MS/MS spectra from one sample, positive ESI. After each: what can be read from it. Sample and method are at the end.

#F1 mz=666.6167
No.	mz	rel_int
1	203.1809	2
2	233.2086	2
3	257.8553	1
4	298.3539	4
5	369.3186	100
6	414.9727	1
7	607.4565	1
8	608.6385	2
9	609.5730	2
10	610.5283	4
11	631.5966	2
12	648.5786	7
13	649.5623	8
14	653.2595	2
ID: The ion is C45H80NO2+. This ion alone may not settle the call. RT = 28.2 min

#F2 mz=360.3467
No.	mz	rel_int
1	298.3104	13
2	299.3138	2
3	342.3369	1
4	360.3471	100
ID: C21H46NO3+; most likely C21H45NO3 as [M+H]+. No structure assigned. RT = 8.3 min.
Ranked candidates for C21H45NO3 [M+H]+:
  CCCCCCCCCCCCCCCN(CCO)CCOCCO (in silico): 21%
  other: 79%

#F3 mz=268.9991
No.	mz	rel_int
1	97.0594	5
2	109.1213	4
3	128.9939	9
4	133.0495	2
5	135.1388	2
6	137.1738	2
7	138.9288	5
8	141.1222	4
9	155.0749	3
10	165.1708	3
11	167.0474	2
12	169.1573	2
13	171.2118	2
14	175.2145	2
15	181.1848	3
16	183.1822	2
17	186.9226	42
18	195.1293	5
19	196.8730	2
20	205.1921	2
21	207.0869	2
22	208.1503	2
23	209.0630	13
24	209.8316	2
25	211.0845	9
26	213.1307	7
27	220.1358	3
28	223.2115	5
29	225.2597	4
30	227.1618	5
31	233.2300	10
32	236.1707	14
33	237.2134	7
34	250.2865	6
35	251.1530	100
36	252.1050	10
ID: Reads as salt cluster ion (C6H9O6Na4+). This scan alone may not settle the call. RT = 2.8 min

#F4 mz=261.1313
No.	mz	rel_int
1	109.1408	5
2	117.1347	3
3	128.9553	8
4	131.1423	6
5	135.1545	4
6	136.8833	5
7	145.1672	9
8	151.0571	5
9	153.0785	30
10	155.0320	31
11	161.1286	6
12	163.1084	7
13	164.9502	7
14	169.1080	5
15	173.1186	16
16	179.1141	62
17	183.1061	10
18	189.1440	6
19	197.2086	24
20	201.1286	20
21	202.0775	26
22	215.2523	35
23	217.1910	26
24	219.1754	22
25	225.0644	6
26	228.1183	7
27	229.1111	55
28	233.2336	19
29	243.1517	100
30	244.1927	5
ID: Low-mass fragments fit 131.1423 C8H19O+. RT = 2.6 min

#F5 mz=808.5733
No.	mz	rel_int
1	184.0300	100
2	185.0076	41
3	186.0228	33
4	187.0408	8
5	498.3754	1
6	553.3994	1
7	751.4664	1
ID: Best ion formula, uncertain: C46H81NO8P+. The selected precursor is its M+2 isotope peak. RT = 18.1 min

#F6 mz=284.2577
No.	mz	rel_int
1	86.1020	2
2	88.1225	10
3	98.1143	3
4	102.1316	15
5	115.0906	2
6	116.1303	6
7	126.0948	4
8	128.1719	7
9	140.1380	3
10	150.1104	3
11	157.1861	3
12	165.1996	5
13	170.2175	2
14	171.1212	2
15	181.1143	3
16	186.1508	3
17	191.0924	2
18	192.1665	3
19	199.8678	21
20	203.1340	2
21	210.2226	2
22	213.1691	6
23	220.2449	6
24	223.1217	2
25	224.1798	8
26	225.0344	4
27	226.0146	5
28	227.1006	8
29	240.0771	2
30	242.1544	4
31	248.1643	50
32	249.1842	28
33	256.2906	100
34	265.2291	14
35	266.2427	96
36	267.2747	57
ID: Best ion formula, uncertain: C17H34NO2+. Some main peaks are unassigned, so the spectrum may be mixed. RT = 9.4 min

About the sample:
Organism: Homo sapiens
Sample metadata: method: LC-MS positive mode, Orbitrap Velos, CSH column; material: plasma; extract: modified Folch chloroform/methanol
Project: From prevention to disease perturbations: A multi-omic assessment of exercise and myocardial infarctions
